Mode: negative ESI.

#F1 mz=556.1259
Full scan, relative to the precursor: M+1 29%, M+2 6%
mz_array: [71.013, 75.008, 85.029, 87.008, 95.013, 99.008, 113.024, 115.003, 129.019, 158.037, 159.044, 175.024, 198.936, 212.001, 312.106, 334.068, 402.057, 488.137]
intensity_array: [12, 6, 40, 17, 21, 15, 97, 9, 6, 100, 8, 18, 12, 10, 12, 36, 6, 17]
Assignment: Not annotated. Elutes at 6.7 min. CE 35.

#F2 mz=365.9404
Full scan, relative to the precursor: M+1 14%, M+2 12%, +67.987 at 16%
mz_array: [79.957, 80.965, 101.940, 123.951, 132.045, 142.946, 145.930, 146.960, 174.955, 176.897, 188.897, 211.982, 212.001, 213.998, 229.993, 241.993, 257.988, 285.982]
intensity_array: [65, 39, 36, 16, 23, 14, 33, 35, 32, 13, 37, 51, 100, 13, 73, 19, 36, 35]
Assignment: Reads as inorganic or metal-containing ion. Confidence 0.80. Elutes at 6.7 min. CE 35.

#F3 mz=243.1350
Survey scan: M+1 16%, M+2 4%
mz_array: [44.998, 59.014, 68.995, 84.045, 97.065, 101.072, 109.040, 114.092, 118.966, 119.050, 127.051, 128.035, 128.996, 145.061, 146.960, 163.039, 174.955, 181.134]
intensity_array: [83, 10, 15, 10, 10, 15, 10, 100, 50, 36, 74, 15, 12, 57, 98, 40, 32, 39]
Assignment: Ion C11H19N2O4-, likely [M-H]- of C11H20N2O4; structure open. Class: Carboxylic acids and derivatives. Confidence 0.86. Elutes at 6.8 min. CE 35.
Possible structures for C11H20N2O4 [M-H]- (probability): hexanoylglutamine, CCCCCC(=O)NC(CCC(N)=O)C(=O)O, p=0.22; isocaproylglutamine, CC(C)CCC(=O)NC(CCC(N)=O)C(=O)O, p=0.12; other, p=0.66
Annotated peaks: 44.998 = CHO2-; 59.014 = C2H3O2-; 84.045 = C4H6NO-; 97.065 = C6H9O-; 101.072 = C4H9N2O-; 109.040 = C5H5N2O-; 114.092 = C6H12NO-; 119.050 = C8H7O-; 127.051 = C5H7N2O2-; 128.035 = C5H6NO3-; 145.061 = C5H9N2O3-; 181.134 = C10H17N2O-

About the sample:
Organism: Homo sapiens
Acquired on: Thermo Orbitrap Fusion Lumos Tribrid
Preparation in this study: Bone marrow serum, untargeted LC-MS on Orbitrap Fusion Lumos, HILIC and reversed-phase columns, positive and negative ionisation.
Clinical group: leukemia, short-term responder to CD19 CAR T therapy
Material: bone marrow serum
Time: day 28 after CAR T infusion
Treatment: CD19 CAR T cell therapy
Method: reversed-phase negative
Project: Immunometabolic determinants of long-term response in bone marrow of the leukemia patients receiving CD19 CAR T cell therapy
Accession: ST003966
